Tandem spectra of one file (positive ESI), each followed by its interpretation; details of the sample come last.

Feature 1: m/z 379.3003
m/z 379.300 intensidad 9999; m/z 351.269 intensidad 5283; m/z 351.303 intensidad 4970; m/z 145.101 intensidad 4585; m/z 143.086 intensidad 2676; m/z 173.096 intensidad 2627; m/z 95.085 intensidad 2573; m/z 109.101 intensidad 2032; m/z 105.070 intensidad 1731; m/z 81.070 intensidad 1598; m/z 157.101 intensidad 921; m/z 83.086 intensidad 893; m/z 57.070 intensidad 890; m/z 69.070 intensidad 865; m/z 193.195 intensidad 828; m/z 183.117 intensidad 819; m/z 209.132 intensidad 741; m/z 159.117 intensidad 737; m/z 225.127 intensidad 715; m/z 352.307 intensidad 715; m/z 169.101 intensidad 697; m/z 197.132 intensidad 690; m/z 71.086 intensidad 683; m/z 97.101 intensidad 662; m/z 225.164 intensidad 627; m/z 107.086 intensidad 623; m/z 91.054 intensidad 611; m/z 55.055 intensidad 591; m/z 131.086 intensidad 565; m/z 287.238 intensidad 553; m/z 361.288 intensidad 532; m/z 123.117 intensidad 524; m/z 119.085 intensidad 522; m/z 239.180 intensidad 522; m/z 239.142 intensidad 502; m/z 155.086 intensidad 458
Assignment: Ion C27H39O+, likely [M+H-2H2O]+ of C27H42O3; structure open. Retention time: 449 s.
Peak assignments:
m/z 379.300 precursor
m/z 361.288 C27H37+ loss of H2O
m/z 351.269 C25H35O+ loss of C2H4
m/z 239.180 C18H23+
m/z 239.142 C17H19O+
m/z 225.164 C17H21+
m/z 225.127 C16H17O+
m/z 209.132 C16H17+
m/z 197.132 C15H17+
m/z 193.195 C14H25+
m/z 183.117 C14H15+
m/z 173.096 C12H13O+
m/z 169.101 C13H13+
m/z 159.117 C12H15+
m/z 157.101 C12H13+
m/z 155.086 C12H11+
m/z 145.101 C11H13+
m/z 143.086 C11H11+
m/z 131.086 C10H11+
m/z 123.117 C9H15+
m/z 119.085 C9H11+
m/z 109.101 C8H13+
m/z 107.086 C8H11+
m/z 105.070 C8H9+
m/z 97.101 C7H13+
m/z 95.085 C7H11+
m/z 91.054 C7H7+
m/z 83.086 C6H11+
m/z 81.070 C6H9+
m/z 71.086 C5H11+
m/z 69.070 C5H9+
m/z 57.070 C4H9+
m/z 55.055 C4H7+

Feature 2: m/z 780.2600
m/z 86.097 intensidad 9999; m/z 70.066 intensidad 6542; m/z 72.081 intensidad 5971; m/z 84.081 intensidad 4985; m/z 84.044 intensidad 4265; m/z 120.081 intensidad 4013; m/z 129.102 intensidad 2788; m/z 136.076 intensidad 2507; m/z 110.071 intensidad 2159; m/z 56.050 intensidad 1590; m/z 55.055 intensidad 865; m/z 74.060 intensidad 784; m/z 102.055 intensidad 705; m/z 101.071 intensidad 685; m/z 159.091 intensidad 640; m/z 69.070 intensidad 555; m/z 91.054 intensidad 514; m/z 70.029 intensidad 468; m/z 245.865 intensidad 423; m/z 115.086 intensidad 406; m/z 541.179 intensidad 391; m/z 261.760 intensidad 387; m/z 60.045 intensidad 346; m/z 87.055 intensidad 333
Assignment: By mass alone: 159.091 C10H11N2+, 136.076 C8H10NO+, 129.102 C6H13N2O+, 120.081 C8H10N+, 110.071 C5H8N3+, 102.055 C4H8NO2+, 101.071 C4H9N2O+, 91.054 C7H7+, 86.097 C5H12N+, 84.081 C5H10N+, 84.044 C4H6NO+, 74.060 C3H8NO+, 72.081 C4H10N+, 70.066 C4H8N+, 69.070 C5H9+, 56.050 C3H6N+, 55.055 C4H7+. Often a marker: 136.076 (tyrosine immonium), 120.081 (phenylalanine immonium), 110.071 (histidine immonium); isomers are possible. Retention time: 291 s.

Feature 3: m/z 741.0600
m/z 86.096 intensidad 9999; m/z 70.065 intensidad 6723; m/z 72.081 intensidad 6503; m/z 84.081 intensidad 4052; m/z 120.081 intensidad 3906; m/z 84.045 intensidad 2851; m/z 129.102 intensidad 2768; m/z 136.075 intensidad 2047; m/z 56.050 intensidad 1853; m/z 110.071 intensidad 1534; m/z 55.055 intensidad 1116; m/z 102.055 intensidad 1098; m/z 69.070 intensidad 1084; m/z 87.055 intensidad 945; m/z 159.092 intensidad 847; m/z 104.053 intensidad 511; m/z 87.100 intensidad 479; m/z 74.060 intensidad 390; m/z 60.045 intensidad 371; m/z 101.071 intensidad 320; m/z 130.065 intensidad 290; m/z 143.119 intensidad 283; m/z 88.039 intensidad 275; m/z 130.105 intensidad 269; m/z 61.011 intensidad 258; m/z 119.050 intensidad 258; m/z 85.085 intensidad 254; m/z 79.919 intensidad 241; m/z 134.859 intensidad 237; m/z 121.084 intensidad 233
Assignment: By mass alone: 159.092 C10H11N2+, 136.075 C8H10NO+, 129.102 C6H13N2O+, 120.081 C8H10N+, 110.071 C5H8N3+, 102.055 C4H8NO2+, 87.055 C3H7N2O+, 86.096 C5H12N+, 84.081 C5H10N+, 84.045 C4H6NO+, 72.081 C4H10N+, 70.065 C4H8N+, 69.070 C5H9+, 56.050 C3H6N+, 55.055 C4H7+. Often a marker: 136.075 (tyrosine immonium), 120.081 (phenylalanine immonium), 110.071 (histidine immonium); isomers are possible. Retention time: 276 s.

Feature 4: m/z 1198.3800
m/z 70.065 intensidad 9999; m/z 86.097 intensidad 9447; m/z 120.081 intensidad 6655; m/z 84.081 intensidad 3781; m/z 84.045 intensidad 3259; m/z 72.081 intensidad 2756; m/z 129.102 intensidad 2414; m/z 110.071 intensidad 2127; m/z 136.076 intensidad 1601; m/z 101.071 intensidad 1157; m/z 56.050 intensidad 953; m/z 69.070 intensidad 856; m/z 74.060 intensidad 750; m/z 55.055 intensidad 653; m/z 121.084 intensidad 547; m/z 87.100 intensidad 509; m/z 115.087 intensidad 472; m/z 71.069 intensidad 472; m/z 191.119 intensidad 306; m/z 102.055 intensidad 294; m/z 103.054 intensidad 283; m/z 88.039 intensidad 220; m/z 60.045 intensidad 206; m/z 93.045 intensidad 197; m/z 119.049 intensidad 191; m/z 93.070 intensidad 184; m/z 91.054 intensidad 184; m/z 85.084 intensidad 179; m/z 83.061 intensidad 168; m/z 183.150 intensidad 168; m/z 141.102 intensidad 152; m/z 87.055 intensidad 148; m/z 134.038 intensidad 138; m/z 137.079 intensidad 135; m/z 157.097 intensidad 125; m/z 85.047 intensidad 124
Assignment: By mass alone: 136.076 C8H10NO+, 129.102 C6H13N2O+, 120.081 C8H10N+, 110.071 C5H8N3+, 101.071 C4H9N2O+, 86.097 C5H12N+, 84.081 C5H10N+, 84.045 C4H6NO+, 74.060 C3H8NO+, 72.081 C4H10N+, 70.065 C4H8N+, 69.070 C5H9+, 56.050 C3H6N+, 55.055 C4H7+. Often a marker: 136.076 (tyrosine immonium), 120.081 (phenylalanine immonium), 110.071 (histidine immonium); isomers are possible. Retention time: 270 s.

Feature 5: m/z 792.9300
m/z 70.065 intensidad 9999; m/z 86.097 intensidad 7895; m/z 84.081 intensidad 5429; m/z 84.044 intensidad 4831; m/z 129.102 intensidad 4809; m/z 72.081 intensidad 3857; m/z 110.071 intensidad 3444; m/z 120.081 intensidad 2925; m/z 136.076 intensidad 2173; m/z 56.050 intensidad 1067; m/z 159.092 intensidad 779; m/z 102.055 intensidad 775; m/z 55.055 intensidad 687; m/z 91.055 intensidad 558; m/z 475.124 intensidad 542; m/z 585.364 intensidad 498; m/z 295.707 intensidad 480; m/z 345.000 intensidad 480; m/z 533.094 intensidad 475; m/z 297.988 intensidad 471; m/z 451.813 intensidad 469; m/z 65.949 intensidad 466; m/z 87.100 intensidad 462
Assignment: By mass alone: 159.092 C10H11N2+, 136.076 C8H10NO+, 129.102 C6H13N2O+, 120.081 C8H10N+, 110.071 C5H8N3+, 102.055 C4H8NO2+, 91.055 C7H7+, 86.097 C5H12N+, 84.081 C5H10N+, 84.044 C4H6NO+, 72.081 C4H10N+, 70.065 C4H8N+, 56.050 C3H6N+. Often a marker: 136.076 (tyrosine immonium), 120.081 (phenylalanine immonium), 110.071 (histidine immonium); isomers are possible. Retention time: 271 s.

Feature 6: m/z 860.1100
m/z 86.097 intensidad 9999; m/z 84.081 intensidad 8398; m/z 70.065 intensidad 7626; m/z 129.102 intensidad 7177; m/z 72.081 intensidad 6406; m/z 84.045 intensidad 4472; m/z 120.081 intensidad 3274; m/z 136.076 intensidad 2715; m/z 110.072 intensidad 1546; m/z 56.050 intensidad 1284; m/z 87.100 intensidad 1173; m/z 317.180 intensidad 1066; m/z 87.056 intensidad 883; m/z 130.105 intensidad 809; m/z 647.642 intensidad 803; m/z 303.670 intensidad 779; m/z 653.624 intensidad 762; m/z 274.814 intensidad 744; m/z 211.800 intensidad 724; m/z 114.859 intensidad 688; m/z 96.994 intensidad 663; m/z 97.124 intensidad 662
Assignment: By mass alone: 136.076 C8H10NO+, 129.102 C6H13N2O+, 120.081 C8H10N+, 110.072 C5H8N3+, 87.056 C3H7N2O+, 86.097 C5H12N+, 84.081 C5H10N+, 84.045 C4H6NO+, 72.081 C4H10N+, 70.065 C4H8N+. Often a marker: 136.076 (tyrosine immonium), 120.081 (phenylalanine immonium), 110.072 (histidine immonium); isomers are possible. Retention time: 279 s.

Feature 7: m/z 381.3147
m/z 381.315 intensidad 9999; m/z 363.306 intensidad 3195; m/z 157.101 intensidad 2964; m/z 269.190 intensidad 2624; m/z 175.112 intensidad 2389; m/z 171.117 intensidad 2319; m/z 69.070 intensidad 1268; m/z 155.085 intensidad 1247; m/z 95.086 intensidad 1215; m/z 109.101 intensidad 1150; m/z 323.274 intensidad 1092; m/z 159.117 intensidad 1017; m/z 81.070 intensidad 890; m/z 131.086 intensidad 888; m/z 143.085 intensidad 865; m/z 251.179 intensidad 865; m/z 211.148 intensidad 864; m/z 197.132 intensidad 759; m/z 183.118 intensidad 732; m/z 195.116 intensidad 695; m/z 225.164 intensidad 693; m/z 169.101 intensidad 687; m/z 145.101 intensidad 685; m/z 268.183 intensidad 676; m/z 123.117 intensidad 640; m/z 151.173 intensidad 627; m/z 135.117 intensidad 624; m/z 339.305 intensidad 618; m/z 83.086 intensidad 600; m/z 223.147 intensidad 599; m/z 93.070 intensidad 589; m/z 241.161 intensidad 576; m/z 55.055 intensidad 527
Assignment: Composition C27H41O+; not identified further. Likely class: Steroids and steroid derivatives. Retention time: 410 s.
Peak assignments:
m/z 381.315 precursor
m/z 339.305 C25H39+ loss of C2H2O
m/z 323.274 C24H35+ loss of C3H6O
m/z 269.190 C19H25O+
m/z 251.179 C19H23+
m/z 225.164 C17H21+
m/z 211.148 C16H19+
m/z 197.132 C15H17+
m/z 195.116 C15H15+
m/z 183.118 C14H15+
m/z 175.112 C12H15O+
m/z 171.117 C13H15+
m/z 169.101 C13H13+
m/z 159.117 C12H15+
m/z 157.101 C12H13+
m/z 155.085 C12H11+
m/z 145.101 C11H13+
m/z 143.085 C11H11+
m/z 135.117 C10H15+
m/z 131.086 C10H11+
m/z 123.117 C9H15+
m/z 109.101 C8H13+
m/z 95.086 C7H11+
m/z 93.070 C7H9+
m/z 83.086 C6H11+
m/z 81.070 C6H9+
m/z 69.070 C5H9+
m/z 55.055 C4H7+
Chance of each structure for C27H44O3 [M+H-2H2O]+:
17% 1alpha,25-Dihydroxy-previtamin D3, CC1=C(C=CC2=CCCC3(C)C2CCC3C(C)CCCC(C)(C)O)CC(O)CC1O
12% CC(CCCC(C)(C)O)C1CCC2C3=CC=C4CC(O)CC(O)C4(C)C3CCC21C
3% DHCEO, CC(C)CCCC(C)C1CCC2C3=CC(=O)C4(O)CC(O)CCC4(C)C3CCC21C
68% other

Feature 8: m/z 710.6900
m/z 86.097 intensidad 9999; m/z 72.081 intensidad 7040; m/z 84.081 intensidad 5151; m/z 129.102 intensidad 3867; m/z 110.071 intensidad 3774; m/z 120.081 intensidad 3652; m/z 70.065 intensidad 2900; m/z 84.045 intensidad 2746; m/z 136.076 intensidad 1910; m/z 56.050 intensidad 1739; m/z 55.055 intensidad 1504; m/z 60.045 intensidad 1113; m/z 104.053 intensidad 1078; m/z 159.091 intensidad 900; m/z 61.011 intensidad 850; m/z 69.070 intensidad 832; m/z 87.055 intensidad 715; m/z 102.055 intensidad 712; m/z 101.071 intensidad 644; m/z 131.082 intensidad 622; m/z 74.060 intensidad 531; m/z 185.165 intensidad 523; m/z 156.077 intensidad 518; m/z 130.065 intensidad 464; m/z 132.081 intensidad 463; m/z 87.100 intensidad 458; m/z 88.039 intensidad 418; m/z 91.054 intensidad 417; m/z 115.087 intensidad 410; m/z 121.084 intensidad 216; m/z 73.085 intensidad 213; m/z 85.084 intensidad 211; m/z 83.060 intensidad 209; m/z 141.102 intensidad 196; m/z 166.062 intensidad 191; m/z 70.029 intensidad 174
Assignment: By mass alone: 159.091 C10H11N2+, 156.077 C6H10N3O2+, 136.076 C8H10NO+, 131.082 C5H11N2O2+, 129.102 C6H13N2O+, 120.081 C8H10N+, 110.071 C5H8N3+, 102.055 C4H8NO2+, 101.071 C4H9N2O+, 87.055 C3H7N2O+, 86.097 C5H12N+, 84.081 C5H10N+, 84.045 C4H6NO+, 74.060 C3H8NO+, 72.081 C4H10N+, 70.065 C4H8N+, 69.070 C5H9+, 60.045 C2H6NO+, 56.050 C3H6N+, 55.055 C4H7+. Often a marker: 136.076 (tyrosine immonium), 120.081 (phenylalanine immonium), 110.071 (histidine immonium); isomers are possible. Retention time: 277 s.

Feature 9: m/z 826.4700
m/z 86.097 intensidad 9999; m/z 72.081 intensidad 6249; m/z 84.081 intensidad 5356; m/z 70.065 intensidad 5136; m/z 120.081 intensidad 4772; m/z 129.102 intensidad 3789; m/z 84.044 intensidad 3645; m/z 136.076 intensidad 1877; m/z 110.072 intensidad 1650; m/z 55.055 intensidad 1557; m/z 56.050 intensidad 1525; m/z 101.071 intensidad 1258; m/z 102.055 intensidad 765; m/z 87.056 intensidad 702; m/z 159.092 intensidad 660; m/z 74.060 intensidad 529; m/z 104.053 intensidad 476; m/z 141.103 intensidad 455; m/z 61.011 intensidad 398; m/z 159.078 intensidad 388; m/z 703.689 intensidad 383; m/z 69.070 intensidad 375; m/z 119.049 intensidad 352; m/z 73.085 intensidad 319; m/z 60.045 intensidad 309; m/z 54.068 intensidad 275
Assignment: By mass alone: 159.092 C10H11N2+, 136.076 C8H10NO+, 129.102 C6H13N2O+, 120.081 C8H10N+, 110.072 C5H8N3+, 102.055 C4H8NO2+, 101.071 C4H9N2O+, 87.056 C3H7N2O+, 86.097 C5H12N+, 84.081 C5H10N+, 84.044 C4H6NO+, 74.060 C3H8NO+, 72.081 C4H10N+, 70.065 C4H8N+, 56.050 C3H6N+, 55.055 C4H7+. Often a marker: 136.076 (tyrosine immonium), 120.081 (phenylalanine immonium), 110.072 (histidine immonium); isomers are possible. Retention time: 279 s.

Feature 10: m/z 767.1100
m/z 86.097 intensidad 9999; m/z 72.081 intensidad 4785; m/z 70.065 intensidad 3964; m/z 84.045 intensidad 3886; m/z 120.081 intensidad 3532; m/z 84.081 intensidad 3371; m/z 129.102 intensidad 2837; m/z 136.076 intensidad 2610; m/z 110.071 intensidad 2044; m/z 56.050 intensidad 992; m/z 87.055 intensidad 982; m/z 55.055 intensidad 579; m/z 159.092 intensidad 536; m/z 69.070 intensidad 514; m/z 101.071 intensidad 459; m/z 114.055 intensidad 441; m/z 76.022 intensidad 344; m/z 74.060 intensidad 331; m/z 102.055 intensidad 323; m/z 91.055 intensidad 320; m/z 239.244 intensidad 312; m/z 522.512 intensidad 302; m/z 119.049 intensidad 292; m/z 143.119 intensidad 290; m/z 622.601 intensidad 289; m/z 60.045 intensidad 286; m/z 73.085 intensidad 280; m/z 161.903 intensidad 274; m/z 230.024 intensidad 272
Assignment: By mass alone: 159.092 C10H11N2+, 136.076 C8H10NO+, 120.081 C8H10N+, 110.071 C5H8N3+, 87.055 C3H7N2O+, 86.097 C5H12N+, 84.081 C5H10N+, 84.045 C4H6NO+, 72.081 C4H10N+, 70.065 C4H8N+, 69.070 C5H9+, 56.050 C3H6N+, 55.055 C4H7+. Often a marker: 136.076 (tyrosine immonium), 120.081 (phenylalanine immonium), 110.071 (histidine immonium); isomers are possible. Retention time: 303 s.

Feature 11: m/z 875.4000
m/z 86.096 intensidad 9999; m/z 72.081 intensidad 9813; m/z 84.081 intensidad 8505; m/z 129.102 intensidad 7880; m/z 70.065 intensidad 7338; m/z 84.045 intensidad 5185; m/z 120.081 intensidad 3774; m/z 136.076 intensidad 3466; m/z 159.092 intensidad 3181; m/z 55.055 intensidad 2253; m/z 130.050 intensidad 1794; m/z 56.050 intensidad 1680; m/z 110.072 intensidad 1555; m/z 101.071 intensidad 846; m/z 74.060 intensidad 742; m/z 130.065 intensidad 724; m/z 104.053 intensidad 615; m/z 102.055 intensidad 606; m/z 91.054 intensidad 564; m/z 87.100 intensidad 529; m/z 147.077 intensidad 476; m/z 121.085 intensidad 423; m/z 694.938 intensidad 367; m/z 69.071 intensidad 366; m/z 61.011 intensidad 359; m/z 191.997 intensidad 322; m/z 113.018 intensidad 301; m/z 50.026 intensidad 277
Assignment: By mass alone: 159.092 C10H11N2+, 136.076 C8H10NO+, 130.065 C9H8N+, 130.050 C5H8NO3+, 129.102 C6H13N2O+, 120.081 C8H10N+, 110.072 C5H8N3+, 102.055 C4H8NO2+, 101.071 C4H9N2O+, 91.054 C7H7+, 86.096 C5H12N+, 84.081 C5H10N+, 84.045 C4H6NO+, 74.060 C3H8NO+, 72.081 C4H10N+, 70.065 C4H8N+, 56.050 C3H6N+, 55.055 C4H7+. Often a marker: 159.092 (tryptophan immonium), 136.076 (tyrosine immonium), 120.081 (phenylalanine immonium); isomers are possible. Retention time: 278 s.

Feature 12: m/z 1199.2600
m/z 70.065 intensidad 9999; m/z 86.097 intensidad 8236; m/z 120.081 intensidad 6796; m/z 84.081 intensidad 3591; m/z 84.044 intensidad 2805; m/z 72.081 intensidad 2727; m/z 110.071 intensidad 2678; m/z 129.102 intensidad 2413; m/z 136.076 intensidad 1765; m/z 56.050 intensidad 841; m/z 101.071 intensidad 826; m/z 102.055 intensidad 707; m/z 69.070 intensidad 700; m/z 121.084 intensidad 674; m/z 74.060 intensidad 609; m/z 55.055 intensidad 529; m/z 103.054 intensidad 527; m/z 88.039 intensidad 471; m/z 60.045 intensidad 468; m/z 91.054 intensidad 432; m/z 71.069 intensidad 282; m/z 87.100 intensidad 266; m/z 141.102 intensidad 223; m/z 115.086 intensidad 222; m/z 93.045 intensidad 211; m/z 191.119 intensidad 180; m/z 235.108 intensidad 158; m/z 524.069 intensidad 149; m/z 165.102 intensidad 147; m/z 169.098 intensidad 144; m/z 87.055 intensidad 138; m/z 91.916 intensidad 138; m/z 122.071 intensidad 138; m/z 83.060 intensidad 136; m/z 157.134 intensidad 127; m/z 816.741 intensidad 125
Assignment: By mass alone: 136.076 C8H10NO+, 129.102 C6H13N2O+, 120.081 C8H10N+, 110.071 C5H8N3+, 103.054 C8H7+, 102.055 C4H8NO2+, 101.071 C4H9N2O+, 86.097 C5H12N+, 84.081 C5H10N+, 84.044 C4H6NO+, 74.060 C3H8NO+, 72.081 C4H10N+, 70.065 C4H8N+, 69.070 C5H9+, 56.050 C3H6N+, 55.055 C4H7+. Often a marker: 136.076 (tyrosine immonium), 120.081 (phenylalanine immonium), 110.071 (histidine immonium); isomers are possible. Retention time: 269 s.

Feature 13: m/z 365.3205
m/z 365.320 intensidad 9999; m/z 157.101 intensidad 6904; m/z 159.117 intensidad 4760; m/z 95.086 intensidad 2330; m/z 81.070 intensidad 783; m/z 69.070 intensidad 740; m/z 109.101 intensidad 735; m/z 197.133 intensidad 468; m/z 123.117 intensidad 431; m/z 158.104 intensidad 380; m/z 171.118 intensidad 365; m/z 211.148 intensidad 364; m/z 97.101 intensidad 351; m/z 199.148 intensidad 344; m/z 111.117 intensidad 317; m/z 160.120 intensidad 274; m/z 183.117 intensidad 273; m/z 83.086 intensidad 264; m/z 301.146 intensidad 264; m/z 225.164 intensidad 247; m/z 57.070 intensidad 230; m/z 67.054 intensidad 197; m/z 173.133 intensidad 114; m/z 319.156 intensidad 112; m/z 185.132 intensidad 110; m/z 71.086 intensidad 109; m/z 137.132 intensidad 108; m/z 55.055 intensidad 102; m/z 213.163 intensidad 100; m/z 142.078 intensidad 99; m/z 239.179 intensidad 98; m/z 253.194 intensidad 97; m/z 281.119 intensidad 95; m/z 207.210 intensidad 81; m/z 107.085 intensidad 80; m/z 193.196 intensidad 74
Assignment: Best ion formula, uncertain: C27H41+. Retention time: 451 s.
Peak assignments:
m/z 365.320 precursor
m/z 211.148 C16H19+
m/z 199.148 C15H19+
m/z 197.133 C15H17+
m/z 171.118 C13H15+
m/z 159.117 C12H15+
m/z 157.101 C12H13+
m/z 123.117 C9H15+
m/z 111.117 C8H15+
m/z 109.101 C8H13+
m/z 97.101 C7H13+
m/z 95.086 C7H11+
m/z 81.070 C6H9+
m/z 69.070 C5H9+

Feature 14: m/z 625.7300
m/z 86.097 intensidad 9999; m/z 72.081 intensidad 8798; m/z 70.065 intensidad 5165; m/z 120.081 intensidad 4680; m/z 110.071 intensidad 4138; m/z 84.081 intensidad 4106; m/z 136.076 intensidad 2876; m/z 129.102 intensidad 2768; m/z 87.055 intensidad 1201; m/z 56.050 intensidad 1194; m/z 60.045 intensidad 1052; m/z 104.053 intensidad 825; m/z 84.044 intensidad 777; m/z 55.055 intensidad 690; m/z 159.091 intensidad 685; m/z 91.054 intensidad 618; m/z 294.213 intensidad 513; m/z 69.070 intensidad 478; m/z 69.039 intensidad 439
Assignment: By mass alone: 159.091 C10H11N2+, 136.076 C8H10NO+, 129.102 C6H13N2O+, 120.081 C8H10N+, 110.071 C5H8N3+, 91.054 C7H7+, 87.055 C3H7N2O+, 86.097 C5H12N+, 84.081 C5H10N+, 84.044 C4H6NO+, 72.081 C4H10N+, 70.065 C4H8N+, 60.045 C2H6NO+, 56.050 C3H6N+, 55.055 C4H7+. Often a marker: 136.076 (tyrosine immonium), 120.081 (phenylalanine immonium), 110.071 (histidine immonium); isomers are possible. Retention time: 278 s.

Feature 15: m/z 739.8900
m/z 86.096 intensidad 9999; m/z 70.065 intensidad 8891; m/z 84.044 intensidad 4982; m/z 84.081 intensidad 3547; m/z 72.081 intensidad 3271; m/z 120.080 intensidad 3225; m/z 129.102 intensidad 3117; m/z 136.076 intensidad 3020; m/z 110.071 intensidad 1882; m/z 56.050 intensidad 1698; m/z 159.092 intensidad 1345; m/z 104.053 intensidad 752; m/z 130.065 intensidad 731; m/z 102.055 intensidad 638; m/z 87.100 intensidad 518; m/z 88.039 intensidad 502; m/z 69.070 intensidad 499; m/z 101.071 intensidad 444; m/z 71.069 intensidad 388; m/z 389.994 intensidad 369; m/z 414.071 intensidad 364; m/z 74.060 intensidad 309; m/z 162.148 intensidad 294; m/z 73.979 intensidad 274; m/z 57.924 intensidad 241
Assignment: By mass alone: 159.092 C10H11N2+, 136.076 C8H10NO+, 130.065 C9H8N+, 129.102 C6H13N2O+, 120.080 C8H10N+, 110.071 C5H8N3+, 102.055 C4H8NO2+, 88.039 C3H6NO2+, 86.096 C5H12N+, 84.081 C5H10N+, 84.044 C4H6NO+, 72.081 C4H10N+, 70.065 C4H8N+, 56.050 C3H6N+. Often a marker: 136.076 (tyrosine immonium), 120.080 (phenylalanine immonium), 110.071 (histidine immonium); isomers are possible. Retention time: 295 s.

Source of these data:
Organism or sample type: Mus musculus
Mass spectrometer: Q Exactive
Preparation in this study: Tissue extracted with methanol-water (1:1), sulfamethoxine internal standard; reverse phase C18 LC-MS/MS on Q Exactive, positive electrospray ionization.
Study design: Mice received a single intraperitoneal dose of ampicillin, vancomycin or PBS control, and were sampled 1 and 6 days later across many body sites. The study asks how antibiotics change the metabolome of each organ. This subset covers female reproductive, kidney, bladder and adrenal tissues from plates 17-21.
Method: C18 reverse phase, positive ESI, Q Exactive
Material: bladder
Extract: methanol-water (1:1)
Sex: female
Title: ABX 3D Mouse Plates 17-21
Tags: Antibiotics, mouse models
